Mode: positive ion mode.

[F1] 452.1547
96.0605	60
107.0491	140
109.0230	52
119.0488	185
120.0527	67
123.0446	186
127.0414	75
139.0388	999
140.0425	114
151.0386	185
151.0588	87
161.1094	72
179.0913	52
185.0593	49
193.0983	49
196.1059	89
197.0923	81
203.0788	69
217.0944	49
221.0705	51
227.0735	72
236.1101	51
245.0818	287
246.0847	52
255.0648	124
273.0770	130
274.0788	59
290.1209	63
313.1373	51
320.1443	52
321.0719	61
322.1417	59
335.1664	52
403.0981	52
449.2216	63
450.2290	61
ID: C21H26NO10+; most likely C21H22O10 as [M+NH4]+. No structure assigned. Observed at 2.4 min.
Assigned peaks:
322.1417 C20H20NO3+ (loss of CH6O7)
273.0770 C15H13O5+ (loss of C6H13NO5)
255.0648 C15H11O4+ (loss of C6H15NO6)
245.0818 C14H13O4+
185.0593 C12H9O2+
179.0913 C7H15O5+
151.0588 C5H11O5+
151.0386 C8H7O3+
139.0388 C7H7O3+
123.0446 C7H7O2+
119.0488 C8H7O+
107.0491 C7H7O+

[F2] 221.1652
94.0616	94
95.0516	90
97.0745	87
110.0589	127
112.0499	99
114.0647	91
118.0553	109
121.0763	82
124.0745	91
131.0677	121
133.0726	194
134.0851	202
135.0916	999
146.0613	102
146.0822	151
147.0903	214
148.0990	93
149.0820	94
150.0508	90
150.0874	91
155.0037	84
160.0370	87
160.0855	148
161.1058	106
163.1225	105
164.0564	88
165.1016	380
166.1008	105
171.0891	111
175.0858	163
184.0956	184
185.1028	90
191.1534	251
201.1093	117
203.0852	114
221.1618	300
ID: Best ion formula, uncertain: C13H21N2O+. Observed at 2.6 min.

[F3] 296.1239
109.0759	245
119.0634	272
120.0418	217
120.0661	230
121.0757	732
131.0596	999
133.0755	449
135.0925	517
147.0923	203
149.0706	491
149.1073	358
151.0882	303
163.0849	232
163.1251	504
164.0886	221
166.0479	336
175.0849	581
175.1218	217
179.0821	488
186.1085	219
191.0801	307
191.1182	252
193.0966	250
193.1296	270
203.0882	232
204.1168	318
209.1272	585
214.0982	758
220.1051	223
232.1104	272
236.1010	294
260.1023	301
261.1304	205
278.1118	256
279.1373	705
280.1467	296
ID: Best ion formula, uncertain: C13H18N3O5+. Observed at 2.9 min.
Assigned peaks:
278.1118 C13H16N3O4+ (loss of H2O)
260.1023 C13H14N3O3+ (loss of 2 H2O)
236.1010 C11H14N3O3+ (loss of C2H4O2)
214.0982 C12H12N3O+ (loss of CH6O4)
209.1272 C11H17N2O2+ (loss of C2HNO3)
193.0966 C10H13N2O2+ (loss of C3H5NO3)
191.1182 C11H15N2O+ (loss of C2H3NO4)
191.0801 C10H11N2O2+ (loss of C3H7NO3)
179.0821 C9H11N2O2+ (loss of C4H7NO3)
175.1218 C11H15N2+ (loss of C2H3NO5)
149.1073 C9H13N2+ (loss of C4H5NO5)
149.0706 C8H9N2O+ (loss of C5H9NO4)
133.0755 C8H9N2+ (loss of C5H9NO5)
131.0596 C8H7N2+ (loss of C5H11NO5)
121.0757 C7H9N2+ (loss of C6H9NO5)
120.0661 C4H10NO3+ (loss of C9H8N2O2)
109.0759 C6H9N2+ (loss of C7H9NO5)

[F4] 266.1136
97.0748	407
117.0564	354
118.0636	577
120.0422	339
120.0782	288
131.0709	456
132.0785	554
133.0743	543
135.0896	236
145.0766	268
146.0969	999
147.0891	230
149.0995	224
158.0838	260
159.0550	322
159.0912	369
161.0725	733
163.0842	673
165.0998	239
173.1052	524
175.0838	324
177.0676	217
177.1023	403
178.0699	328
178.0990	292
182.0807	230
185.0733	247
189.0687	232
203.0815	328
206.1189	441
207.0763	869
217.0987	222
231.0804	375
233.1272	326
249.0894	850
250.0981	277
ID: Best ion formula, uncertain: C12H16N3O4+. Observed at 3.1 min.
Assigned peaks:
207.0763 C10H11N2O3+ (loss of C2H5NO)
203.0815 C11H11N2O2+ (loss of CH5NO2)
182.0807 C9H12NO3+ (loss of C3H4N2O)
178.0990 C11H14O2+•
177.1023 C10H13N2O+ (loss of C2H3NO3)
159.0912 C10H11N2+ (loss of C2H5NO4)
159.0550 C9H7N2O+ (loss of C3H9NO3)
158.0838 C10H10N2+•
146.0969 C10H12N+ (loss of C2H4N2O4)
145.0766 C9H9N2+ (loss of C3H7NO4)
131.0709 C6H11O3+ (loss of C6H5N3O)
117.0564 C8H7N+•
97.0748 C5H9N2+ (loss of C7H7NO4)

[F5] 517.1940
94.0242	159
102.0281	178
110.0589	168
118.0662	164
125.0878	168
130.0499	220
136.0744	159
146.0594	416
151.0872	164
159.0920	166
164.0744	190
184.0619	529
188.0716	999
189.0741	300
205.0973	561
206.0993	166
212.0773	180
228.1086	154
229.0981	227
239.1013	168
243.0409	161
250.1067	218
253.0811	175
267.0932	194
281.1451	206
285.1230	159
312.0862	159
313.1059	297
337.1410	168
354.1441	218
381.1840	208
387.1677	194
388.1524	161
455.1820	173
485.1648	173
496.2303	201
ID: Neutral losses: CH4O to 485.1648, C5H7NO3 to 388.1524. By mass alone: 130.0499 C5H8NO3+, 118.0662 C8H8N+. Observed at 3.3 min.

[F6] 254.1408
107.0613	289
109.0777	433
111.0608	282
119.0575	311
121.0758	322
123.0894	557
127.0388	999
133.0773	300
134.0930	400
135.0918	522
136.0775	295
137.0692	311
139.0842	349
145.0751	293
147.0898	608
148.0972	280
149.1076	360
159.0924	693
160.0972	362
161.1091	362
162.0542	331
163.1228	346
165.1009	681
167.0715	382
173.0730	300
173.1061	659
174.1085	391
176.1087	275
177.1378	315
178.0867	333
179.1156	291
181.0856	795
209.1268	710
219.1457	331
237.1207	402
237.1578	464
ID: By mass alone: 148.0972 C6H14NO3+, 121.0758 C7H9N2+. Observed at 3.3 min.

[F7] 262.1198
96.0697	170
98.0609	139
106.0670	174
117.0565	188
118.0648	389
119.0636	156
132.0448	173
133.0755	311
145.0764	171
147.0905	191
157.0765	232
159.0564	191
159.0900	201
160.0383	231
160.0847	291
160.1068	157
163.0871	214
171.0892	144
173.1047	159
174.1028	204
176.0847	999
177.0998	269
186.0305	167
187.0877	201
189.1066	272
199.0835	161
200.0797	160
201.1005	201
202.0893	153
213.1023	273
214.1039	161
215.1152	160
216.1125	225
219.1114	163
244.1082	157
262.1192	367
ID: Best ion formula, uncertain: C13H16N3O3+. Observed at 3.6 min.
Assigned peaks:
262.1192 C13H16N3O3+ (precursor)
244.1082 C13H14N3O2+ (loss of H2O)
219.1114 C12H15N2O2+ (loss of HNCO)
216.1125 C12H14N3O+ (loss of CH2O2)
187.0877 C11H11N2O+ (loss of C2H5NO2)
186.0305 C11H6O3+•
174.1028 C10H12N3+ (loss of C3H4O3)
163.0871 C9H11N2O+ (loss of C4H5NO2)
160.0383 C9H6NO2+ (loss of C4H10N2O)
159.0564 C9H7N2O+ (loss of C4H9NO2)
157.0765 C10H9N2+ (loss of C3H7NO3)
145.0764 C9H9N2+ (loss of C4H7NO3)
133.0755 C8H9N2+ (loss of C5H7NO3)
132.0448 C8H6NO+ (loss of C5H10N2O2)
118.0648 C8H8N+ (loss of C5H8N2O3)
117.0565 C8H7N+•
98.0609 C5H8NO+ (loss of C8H8N2O2)

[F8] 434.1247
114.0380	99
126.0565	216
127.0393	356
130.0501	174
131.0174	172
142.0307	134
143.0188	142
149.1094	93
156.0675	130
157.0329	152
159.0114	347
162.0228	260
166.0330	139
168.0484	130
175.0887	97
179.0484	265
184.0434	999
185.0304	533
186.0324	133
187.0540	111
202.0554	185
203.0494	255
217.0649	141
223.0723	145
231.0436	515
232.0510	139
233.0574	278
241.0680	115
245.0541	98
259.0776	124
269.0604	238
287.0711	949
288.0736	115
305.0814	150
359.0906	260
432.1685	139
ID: C16H24N3O9S+; most likely C16H23N3O9S as [M+H]+. No structure assigned. Observed at 3.6 min.
Assigned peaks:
359.0906 C14H19N2O7S+ (loss of C2H5NO2)
305.0814 C11H17N2O6S+ (loss of C5H7NO3)
287.0711 C11H15N2O5S+ (loss of C5H9NO4)
233.0574 C8H13N2O4S+
223.0723 C10H11N2O4+
202.0554 C4H12NO8+
185.0304 C4H9O8+
184.0434 C8H10NO2S+
175.0887 C7H15N2OS+
168.0484 C8H10NOS+
166.0330 C8H8NOS+
162.0228 C5H8NO3S+
159.0114 C6H7O3S+
156.0675 C10H8N2+•
149.1094 C6H17N2S+
143.0188 C2H7O7+
130.0501 C5H8NO3+
127.0393 C6H7O3+
114.0380 C5H8NS+

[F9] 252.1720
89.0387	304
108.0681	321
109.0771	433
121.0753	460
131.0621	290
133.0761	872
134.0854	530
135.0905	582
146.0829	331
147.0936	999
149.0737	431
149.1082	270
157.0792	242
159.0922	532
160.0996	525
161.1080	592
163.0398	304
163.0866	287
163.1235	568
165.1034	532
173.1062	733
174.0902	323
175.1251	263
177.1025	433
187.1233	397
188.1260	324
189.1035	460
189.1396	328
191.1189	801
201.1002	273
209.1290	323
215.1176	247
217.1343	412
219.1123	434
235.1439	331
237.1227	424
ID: Neutral losses: H2O + NH3 to 217.1343, C3H9NO2 to 161.1080. By mass alone: 109.0771 C6H9N2+, 89.0387 C7H5+. Observed at 3.7 min.

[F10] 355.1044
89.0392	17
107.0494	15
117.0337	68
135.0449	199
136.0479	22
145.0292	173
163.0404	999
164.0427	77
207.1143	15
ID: Composition C16H19O9+; not identified further. A better scan would help confirm this. Observed at 3.7 min.

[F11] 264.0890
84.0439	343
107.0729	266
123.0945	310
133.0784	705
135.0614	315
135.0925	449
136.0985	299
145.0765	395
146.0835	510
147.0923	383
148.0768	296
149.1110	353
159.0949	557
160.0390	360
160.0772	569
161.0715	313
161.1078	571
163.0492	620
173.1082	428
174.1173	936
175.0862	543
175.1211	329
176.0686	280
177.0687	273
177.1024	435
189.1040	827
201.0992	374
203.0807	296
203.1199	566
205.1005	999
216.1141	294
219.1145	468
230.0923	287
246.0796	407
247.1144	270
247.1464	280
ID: Neutral losses: H2O to 246.0796. By mass alone: 84.0439 C4H6NO+. Possible markers: 84.0439 (glutamate or glutamine fragment). Observed at 3.8 min.

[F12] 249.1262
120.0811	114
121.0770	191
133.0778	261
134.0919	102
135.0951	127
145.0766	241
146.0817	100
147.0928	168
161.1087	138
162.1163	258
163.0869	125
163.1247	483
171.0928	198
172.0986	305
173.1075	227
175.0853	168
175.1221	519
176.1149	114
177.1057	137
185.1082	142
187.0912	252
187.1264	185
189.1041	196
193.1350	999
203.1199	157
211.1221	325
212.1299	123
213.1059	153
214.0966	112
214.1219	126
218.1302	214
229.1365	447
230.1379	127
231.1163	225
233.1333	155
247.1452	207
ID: Neutral losses: H2O to 231.1163, CH2O2 to 203.1199, C2H4O2 to 189.1041, C3H2O3 to 163.1247. Observed at 3.9 min.

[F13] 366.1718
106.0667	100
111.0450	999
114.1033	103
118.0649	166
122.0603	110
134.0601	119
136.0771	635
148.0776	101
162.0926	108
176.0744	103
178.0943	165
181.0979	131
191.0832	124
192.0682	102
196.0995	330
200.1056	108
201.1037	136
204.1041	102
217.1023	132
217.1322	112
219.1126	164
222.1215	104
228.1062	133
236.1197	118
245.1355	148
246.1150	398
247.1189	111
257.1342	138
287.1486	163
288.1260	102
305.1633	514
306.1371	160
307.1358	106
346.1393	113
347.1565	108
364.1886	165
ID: Neutral losses: C6H6 to 288.1260. By mass alone: 118.0649 C8H8N+, 111.0450 C6H7O2+. Observed at 4.0 min.

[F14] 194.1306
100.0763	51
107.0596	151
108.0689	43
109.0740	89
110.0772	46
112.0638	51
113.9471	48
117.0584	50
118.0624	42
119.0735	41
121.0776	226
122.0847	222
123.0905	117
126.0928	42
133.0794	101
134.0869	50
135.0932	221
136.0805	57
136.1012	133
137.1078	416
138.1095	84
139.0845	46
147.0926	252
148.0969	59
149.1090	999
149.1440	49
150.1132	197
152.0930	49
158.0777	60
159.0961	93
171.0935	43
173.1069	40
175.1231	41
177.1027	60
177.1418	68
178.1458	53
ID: Neutral losses: CH3NO to 149.1090. By mass alone: 100.0763 C5H10NO+. Tentative formulas, best first: C8H21NO2P+ (54% of fragment height). Top candidate: [M+H]+ of C8H20NO2P. Observed at 4.0 min.

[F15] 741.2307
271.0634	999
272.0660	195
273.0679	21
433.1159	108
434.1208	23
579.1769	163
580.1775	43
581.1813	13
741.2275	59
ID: Composition C33H41O19+; not identified further. Observed at 4.0 min.

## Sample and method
Organism: Solanum tuberosum
Instrument: maXis Impact
Preparation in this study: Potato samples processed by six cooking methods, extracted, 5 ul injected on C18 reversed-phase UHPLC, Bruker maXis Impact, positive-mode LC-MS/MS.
Sample metadata: strain: Mountain Rose; method: C18 reversed-phase, positive polarity, maXis Impact; treatment: Chips; material: potato tuber; flesh color: Red
Study: Potato Metabolites - C18-LC-MS/MS - Positive Polarity
